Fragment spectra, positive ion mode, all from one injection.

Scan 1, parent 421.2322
81.071	46	C6H9+
93.070	38	C7H9+
95.086	73	C7H11+
105.070	36	C8H9+
107.086	46	C8H11+
109.065	38	C7H9O+
109.102	49	C8H13+
119.086	47	C9H11+
121.102	44	C9H13+
123.081	29	C8H11O+
133.101	57
135.117	29	C10H15+
145.101	34
146.982	326	C2H5NaO4P+
147.117	36	C11H15+
159.117	36	C12H15+
171.117	30	C13H15+
173.097	29
203.045	51	C6H13NaO4P+
221.055	102	C6H15NaO5P+
321.144	291	C12H27NaO6P+
421.234	999	C18H39NaO7P+ (precursor)
What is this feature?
[M+Na]+ of C18H39O7P, probably Tri(butoxyethyl)phosphate, CCCCOCCOP(=O)(OCCOCCCC)OCCOCCCC. Class: Organic phosphoric acids and derivatives. Estimated probability 0.78. RT = 625 s.
Candidates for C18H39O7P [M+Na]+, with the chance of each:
  Tri(butoxyethyl)phosphate, CCCCOCCOP(=O)(OCCOCCCC)OCCOCCCC, p=0.83
  tris[2-(2-methylpropoxy)ethyl] phosphate, CC(C)COCCOP(=O)(OCCOCC(C)C)OCCOCC(C)C, p=0.07
  other, p=0.10

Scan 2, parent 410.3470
85.102	179	C6H13+
89.060	999
97.102	35
133.086	614
151.097	41	C6H15O4+
177.112	98
195.123	39
239.149	299	C10H23O6+
243.232	44
393.321	251	C21H45O6+
What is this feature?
[M+NH4]+ of C21H44O6; a weak lead is 2-[2-[2-[2-(2-undecoxyethoxy)ethoxy]ethoxy]ethoxy]ethanol, CCCCCCCCCCCOCCOCCOCCOCCOCCO or something close to it. Class: Organooxygen compounds. Estimated probability 0.66. RT = 638 s.
Candidates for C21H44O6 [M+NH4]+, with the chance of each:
  2-[2-[2-[2-(2-undecoxyethoxy)ethoxy]ethoxy]ethoxy]ethanol, CCCCCCCCCCCOCCOCCOCCOCCOCCO, p=0.66
  CC(C)CCCCCCCCOCCOCCOCCOCCOCCO, p=0.05
  other, p=0.29

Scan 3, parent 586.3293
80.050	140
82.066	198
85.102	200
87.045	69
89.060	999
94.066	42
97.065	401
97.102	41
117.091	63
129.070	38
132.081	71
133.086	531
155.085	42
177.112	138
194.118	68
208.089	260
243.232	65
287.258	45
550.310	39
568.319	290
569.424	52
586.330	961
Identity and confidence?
Mass differences fit H2O to 568.319. By mass alone: 132.081 C9H10N+, 117.091 C6H13O2+, 97.065 C6H9O+, 89.060 C4H9O2+, 87.045 C4H7O2+, 85.102 C6H13+, 82.066 C5H8N+, 80.050 C5H6N+. No confident formula. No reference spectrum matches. RT = 633 s

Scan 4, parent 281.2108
81.071	845	C6H9+
91.055	380	C7H7+
93.070	840	C7H9+
95.086	904	C7H11+
105.070	596	C8H9+
107.086	669	C8H11+
109.102	667	C8H13+
119.086	815	C9H11+
121.102	596	C9H13+
123.117	383	C9H15+
133.101	879
135.117	350	C10H15+
147.081	396	C10H11O+
147.117	535	C11H15+
161.096	703
171.117	367
189.164	781	C14H21+
207.175	392	C14H23O+
225.128	376
231.174	432	C16H23O+
249.128	827
249.185	999
Identity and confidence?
Composition C17H29O3+; not identified further. Estimated probability 1.00. RT = 643 s

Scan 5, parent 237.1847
81.070	78	C6H9+
93.070	66	C7H9+
95.086	69	C7H11+
105.070	48	C8H9+
107.086	75	C8H11+
109.101	70	C8H13+
119.086	55	C9H11+
121.065	47	C8H9O+
121.102	87	C9H13+
123.117	45	C9H15+
135.081	49	C9H11O+
135.117	55	C10H15+
145.102	52
149.096	59	C10H13O+
159.117	62	C12H15+
177.092	42
177.127	41	C12H17O+
191.107	49
195.117	53
209.117	47
219.175	49	C15H23O+
237.185	999	C15H25O2+ (precursor)
Identity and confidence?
Likely formula C15H24O2 ([M+H]+, ion C15H25O2+). Estimated probability 0.85. RT = 632 s.
Candidates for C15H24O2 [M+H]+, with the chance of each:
  Epilubimin, C=C(C)C1CCC2(C1)C(C)CC(O)CC2C=O, p=0.12
  CC1(C)CCCC2(C)C3=C(CCC12)C(O)OC3, p=0.04
  other, p=0.84

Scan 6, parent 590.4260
85.102	165	C6H13+
87.045	175	C4H7O2+
89.060	999
93.070	74	C7H9+
95.086	83	C7H11+
97.065	78	C6H9O+
107.086	115	C8H11+
109.101	80	C8H13+
121.065	359	C8H9O+
121.101	88	C9H13+
133.086	742
135.081	95	C9H11O+
147.081	136	C10H11O+
149.096	187	C10H13O+
163.112	68	C11H15O+
165.091	227	C10H13O2+
177.112	175
209.117	108	C12H17O3+
247.206	243	C17H27O+
291.232	454	C19H31O2+
447.260	74	C22H39O9+
573.397	101
Annotation?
[M+NH4]+ of C31H56O9; a weak lead is CCCCCCCCCc1ccc(OCCOCCOCCOCCOCCOCCOCCOCCO)cc1 or something close to it. Class: Phenol ethers. Estimated probability 0.52. RT = 639 s.
Candidates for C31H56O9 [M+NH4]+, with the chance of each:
  CCCCCCCCCc1ccc(OCCOCCOCCOCCOCCOCCOCCOCCO)cc1, p=0.30
  CCCCCCC(C)(C)c1ccc(OCCOCCOCCOCCOCCOCCOCCOCCO)cc1, p=0.20
  other, p=0.50

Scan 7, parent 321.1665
81.070	408	C6H9+
93.070	385	C7H9+
95.086	404	C7H11+
100.076	573
105.070	288	C8H9+
107.086	428	C8H11+
109.102	350	C8H13+
119.086	338	C9H11+
121.101	327	C9H13+
123.117	256	C9H15+
131.086	197	C10H11+
133.101	388
135.117	193	C10H15+
145.101	289
147.117	277	C11H15+
156.138	999
159.117	280	C12H15+
161.133	563	C12H17+
173.133	215	C13H17+
285.185	230
289.180	202
303.232	315
Identity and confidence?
Tentative composition C16H26NaO5+. The call may need more than this one scan. Estimated probability 0.67. RT = 635 s.
Candidates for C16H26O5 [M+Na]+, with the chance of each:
  CC1CCC2C(C)C(O)OC3OC4(C)CCC1C32COO4, p=0.06
  Artemether, COC1OC2OC3(C)CCC4C(C)CCC(C1C)C24OO3, p=0.04
  other, p=0.90

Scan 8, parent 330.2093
81.070	113	C6H9+
91.055	290	C7H7+
101.060	689	C5H9O2+
102.064	235
109.102	128	C8H13+
129.055	510	C6H9O3+
130.058	296
135.117	159	C10H15+
149.024	144
169.105	999	C10H17S+
171.014	116
186.131	177	C10H20NS+
228.087	142
229.126	559	C12H21O2S+
234.158	151
246.152	249	C12H24NO2S+
263.202	152	C17H27O2+
270.134	853
270.189	292	C15H28NOS+
298.128	690
298.186	126
330.213	277	C17H32NO3S+ (precursor)
Annotation?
Likely formula C17H31NO3S ([M+H]+, ion C17H32NO3S+). This scan alone may not settle the call. Estimated probability 0.85. RT = 630 s

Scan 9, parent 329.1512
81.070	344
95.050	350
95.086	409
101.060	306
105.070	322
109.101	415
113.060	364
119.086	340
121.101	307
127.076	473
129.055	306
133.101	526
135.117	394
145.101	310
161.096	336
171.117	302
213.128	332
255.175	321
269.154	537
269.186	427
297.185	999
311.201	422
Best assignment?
By mass alone: 171.117 C13H15+, 135.117 C10H15+, 129.055 C6H9O3+, 127.076 C7H11O2+, 121.101 C9H13+, 119.086 C9H11+, 113.060 C6H9O2+, 109.101 C8H13+, 105.070 C8H9+, 101.060 C5H9O2+, 95.086 C7H11+, 95.050 C6H7O+, 81.070 C6H9+. No confident formula. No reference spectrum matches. RT = 632 s

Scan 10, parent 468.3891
81.071	80	C6H9+
85.065	69	C5H9O+
85.102	191	C6H13+
89.060	999
93.071	67	C7H9+
95.086	82	C7H11+
105.071	86	C8H9+
107.086	80	C8H11+
109.102	91	C8H13+
119.086	66	C9H11+
121.102	60	C9H13+
133.086	595
143.071	178	C7H11O3+
145.102	51
159.117	78	C12H15+
177.113	118
195.122	95	C8H19O5+
199.149	48	C15H19+
283.175	250
433.294	102
451.288	49
451.365	75	C24H51O7+
Identity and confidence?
Likely formula C24H50O7 ([M+NH4]+, ion C24H54NO7+). This scan alone may not settle the call. Estimated probability 0.83. RT = 648 s.
Candidates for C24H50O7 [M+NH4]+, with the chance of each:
  Hexaethylene glycol monododecyl ether, CCCCCCCCCCCCOCCOCCOCCOCCOCCOCCO, p=0.37
  other, p=0.63

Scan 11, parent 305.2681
81.071	40
85.102	193	C6H13+
89.060	999
95.086	38
107.071	107	C4H11O3+
107.086	36
109.101	41	C8H13+
119.086	46	C9H11+
121.101	39
133.086	124
133.101	43
147.117	34
151.097	411	C6H15O4+
175.148	56
273.185	44
Best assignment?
[M+H]+ of C17H36O4; a weak lead is 2-[2-(2-undecoxyethoxy)ethoxy]ethanol, CCCCCCCCCCCOCCOCCOCCO or something close to it. Class: Organooxygen compounds. Estimated probability 0.69. RT = 637 s.
Candidates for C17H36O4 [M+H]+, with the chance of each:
  2-[2-(2-undecoxyethoxy)ethoxy]ethanol, CCCCCCCCCCCOCCOCCOCCO, p=0.69
  2-[2-[2-(8-methyldecoxy)ethoxy]ethoxy]ethanol, CCC(C)CCCCCCCOCCOCCOCCO, p=0.03
  other, p=0.28

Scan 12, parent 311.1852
79.055	154	C6H7+
81.071	425	C6H9+
83.086	175	C6H11+
93.070	261	C7H9+
95.086	639	C7H11+
97.065	186	C6H9O+
105.070	128	C8H9+
107.086	264	C8H11+
109.102	415	C8H13+
121.101	488	C9H13+
123.117	125	C9H15+
133.101	147
135.117	335	C10H15+
145.101	137
147.117	141	C11H15+
149.133	170	C11H17+
161.133	123	C12H17+
209.117	927	C12H17O3+
237.111	782
255.119	128
275.236	260
293.247	999
Annotation?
Likely formula C17H26O5 ([M+H]+, ion C17H27O5+). Estimated probability 0.91. RT = 642 s

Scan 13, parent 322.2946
85.102	197	C6H13+
89.060	933
107.071	135	C4H11O3+
133.086	178
151.096	999	C6H15O4+
165.112	56	C7H17O4+
305.269	41	C17H37O4+
What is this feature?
[M+NH4]+ of C17H36O4; a weak lead is 2-[2-(2-undecoxyethoxy)ethoxy]ethanol, CCCCCCCCCCCOCCOCCOCCO or something close to it. Class: Organooxygen compounds. Estimated probability 0.69. RT = 637 s.
Candidates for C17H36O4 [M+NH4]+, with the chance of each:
  2-[2-(2-undecoxyethoxy)ethoxy]ethanol, CCCCCCCCCCCOCCOCCOCCO, p=0.69
  2-[2-[2-(9-methyldecoxy)ethoxy]ethoxy]ethanol, CC(C)CCCCCCCCOCCOCCOCCO, p=0.07
  other, p=0.24

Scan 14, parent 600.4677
85.102	157	C6H13+
87.045	58	C4H7O2+
89.060	999	C4H9O2+
97.102	43	C7H13+
117.091	78	C6H13O2+
133.086	548
177.112	148	C8H17O4+
257.247	52	C16H33O2+
301.274	35
583.442	48	C30H63O10+
Identity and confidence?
[M+NH4]+ of C30H62O10; a weak lead is CCCCCCCCCCOCC(C)OCC(C)OCCOCCOCCOCCOCCOCCOCCO or something close to it. Class: Organooxygen compounds. Estimated probability 0.52. RT = 649 s.
Candidates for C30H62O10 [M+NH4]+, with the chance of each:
  CCCCCCCCCCOCC(C)OCC(C)OCCOCCOCCOCCOCCOCCOCCO, p=0.40
  Polidocanol, CCCCCCCCCCCCOCCOCCOCCOCCOCCOCCOCCOCCOCCO, p=0.03
  other, p=0.57

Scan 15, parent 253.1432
81.071	665	C6H9+
83.086	202	C6H11+
95.086	755	C7H11+
97.102	193	C7H13+
107.086	178	C8H11+
109.102	510	C8H13+
119.086	320	C9H11+
121.101	224	C9H13+
123.117	307	C9H15+
133.101	257
137.060	257	C8H9O2+
147.117	236	C11H15+
169.101	209	C13H13+
193.122	999	C12H17O2+
195.116	194
209.133	394
211.148	422
217.195	325
221.117	796	C13H17O3+
235.151	214
235.206	257
238.135	206
What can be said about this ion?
Likely formula C14H20O4 ([M+H]+, ion C14H21O4+). Estimated probability 0.78. RT = 633 s

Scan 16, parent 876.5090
85.065	562	C5H9O+
93.070	345	C7H9+
95.086	370	C7H11+
107.086	465	C8H11+
111.081	348	C7H11O+
119.086	331	C9H11+
121.065	416	C8H9O+
131.086	427	C10H11+
133.101	475
139.075	573	C8H11O2+
145.101	340
149.096	743	C10H13O+
161.096	727	C11H13O+
177.091	761	C11H13O2+
179.107	407	C11H15O2+
191.107	406	C12H15O2+
195.102	957	C11H15O3+
209.118	317	C12H17O3+
213.112	999
533.274	330	C29H41O9+
805.452	394	C47H65O11+
823.461	402
What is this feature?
Composition C47H74NO14+; not identified further. Estimated probability 1.00. RT = 638 s

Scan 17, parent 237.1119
81.070	312	C6H9+
85.029	999	C4H5O2+
95.086	409	C7H11+
107.086	392	C8H11+
109.102	494	C8H13+
111.044	377	C6H7O2+
121.101	456	C9H13+
123.117	245	C9H15+
125.060	226	C7H9O2+
135.117	253	C10H15+
145.101	270
149.096	226	C10H13O+
153.055	412	C8H9O3+
163.112	213	C11H15O+
177.128	417
181.050	612	C9H9O4+
191.107	441	C12H15O2+
209.117	820	C12H17O3+
219.102	269	C13H15O3+
219.138	340
219.175	292
237.110	420	C13H17O4+ (precursor)
What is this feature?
Likely formula C13H16O4 ([M+H]+, ion C13H17O4+). Estimated probability 0.71. RT = 625 s

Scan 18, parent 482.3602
86.097	105	C5H12N+
89.060	45
104.107	999	C5H14NO+
107.086	31
125.000	78	C2H6O4P+
184.073	139	C5H15NO4P+
482.361	169	C24H53NO6P+ (precursor)
Which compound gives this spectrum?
Probably LPC O-16:0, C24H52NO6P, as [M+H]+. Estimated probability 0.82. RT = 626 s

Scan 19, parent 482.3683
81.071	42	C6H9+
83.086	41	C6H11+
85.102	327	C6H13+
87.045	44	C4H7O2+
89.060	999	C4H9O2+
93.070	38
95.086	47	C7H11+
103.039	47	C4H7O3+
107.086	52	C8H11+
109.102	51	C8H13+
111.117	62	C8H15+
121.101	44	C9H13+
133.086	731
135.117	35
147.117	35
149.096	36
159.117	33
177.112	178	C8H17O4+
195.122	39
239.149	48
283.175	297	C12H27O7+
465.379	258
Which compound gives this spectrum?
Likely formula C24H48O8 ([M+NH4]+, ion C24H52NO8+). Estimated probability 0.79. RT = 649 s.
Candidates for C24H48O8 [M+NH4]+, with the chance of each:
  3,6,9,12,15,18-Hexaoxatriacontanoic acid, CCCCCCCCCCCCOCCOCCOCCOCCOCCOCC(=O)O, p=0.24
  other, p=0.76

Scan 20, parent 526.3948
79.055	185	C6H7+
81.070	162	C6H9+
89.060	601	C4H9O2+
93.070	180	C7H9+
95.050	282	C6H7O+
95.086	307	C7H11+
105.070	195	C8H9+
107.086	276	C8H11+
109.065	213	C7H9O+
109.101	291	C8H13+
119.086	214	C9H11+
121.101	157	C9H13+
123.081	179	C8H11O+
131.086	172	C10H11+
133.086	219
133.101	292
151.076	166	C9H11O2+
151.097	291	C6H15O4+
173.133	171	C13H17+
183.102	290	C10H15O3+
227.201	999	C14H27O2+
473.204	431
Annotation?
Likely formula C26H52O9 ([M+NH4]+, ion C26H56NO9+). This scan alone may not settle the call. Estimated probability 0.86. RT = 636 s

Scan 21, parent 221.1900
81.070	49	C6H9+
95.086	78	C7H11+
105.070	60	C8H9+
107.086	47	C8H11+
109.065	49	C7H9O+
109.102	64	C8H13+
111.081	41	C7H11O+
119.086	63	C9H11+
121.101	51	C9H13+
123.081	42	C8H11O+
133.102	71
137.060	56
137.096	79	C9H13O+
147.117	64	C11H15+
151.112	68	C10H15O+
161.096	245
165.055	141
165.128	89	C11H17O+
175.112	56
179.107	123
203.180	72	C15H23+
221.190	999	C15H25O+ (precursor)
Annotation?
Likely formula C15H24O ([M+H]+, ion C15H25O+). Estimated probability 0.98. RT = 643 s

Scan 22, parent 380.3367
85.102	164	C6H13+
89.060	999
97.102	40
107.071	70	C4H11O3+
133.086	530
151.097	96	C6H15O4+
177.112	93
195.123	722	C8H19O5+
363.311	380	C20H43O5+
Annotation?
Likely 3,6,9,12-Tetraoxatetracosan-1-ol, CCCCCCCCCCCCOCCOCCOCCOCCO or a close isomer (C20H42O5, [M+NH4]+). Class: Organooxygen compounds. Estimated probability 0.83. RT = 649 s.
Candidates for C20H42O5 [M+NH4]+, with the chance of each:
  3,6,9,12-Tetraoxatetracosan-1-ol, CCCCCCCCCCCCOCCOCCOCCOCCO, p=0.83
  2-[2-[2-[2-(3-methylundecoxy)ethoxy]ethoxy]ethoxy]ethanol, CCCCCCCCC(C)CCOCCOCCOCCOCCO, p=0.06
  other, p=0.11

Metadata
Source given for the study: environmental samples
Instrument: Q Exactive
Preparation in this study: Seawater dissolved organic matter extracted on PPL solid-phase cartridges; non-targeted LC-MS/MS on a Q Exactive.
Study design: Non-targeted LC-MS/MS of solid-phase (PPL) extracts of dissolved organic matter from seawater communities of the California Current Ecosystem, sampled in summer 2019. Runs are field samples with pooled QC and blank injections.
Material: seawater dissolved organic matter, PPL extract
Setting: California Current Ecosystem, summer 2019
Extract: PPL solid-phase extraction
Study: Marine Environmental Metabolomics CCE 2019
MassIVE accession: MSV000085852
